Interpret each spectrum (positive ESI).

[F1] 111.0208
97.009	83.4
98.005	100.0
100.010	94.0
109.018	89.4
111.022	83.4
Tentative composition C2H8O3P+. A better scan would help confirm this. Some main peaks are unassigned, so the spectrum may be mixed. It comes off at 8.6 min.

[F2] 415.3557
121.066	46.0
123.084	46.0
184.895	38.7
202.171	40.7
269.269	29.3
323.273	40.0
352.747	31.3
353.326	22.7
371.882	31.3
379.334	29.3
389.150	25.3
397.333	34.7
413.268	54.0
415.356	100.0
Losses from the precursor: 2 H2O to 379.334. Fragments with one fitting formula: 121.066 C8H9O+. It comes off at 8.6 min.

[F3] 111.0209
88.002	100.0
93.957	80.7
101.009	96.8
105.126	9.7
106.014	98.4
Tentative composition C2H8O3P+. A better scan would help confirm this. Some main peaks are unassigned, so the spectrum may be mixed. It comes off at 8.7 min.

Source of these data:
Instrument: maXis
Study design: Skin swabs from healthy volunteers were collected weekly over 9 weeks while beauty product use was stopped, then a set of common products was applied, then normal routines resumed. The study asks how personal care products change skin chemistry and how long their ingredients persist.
Sample: run type: blank; method: C18 positive ESI, maXis Q-TOF
Project: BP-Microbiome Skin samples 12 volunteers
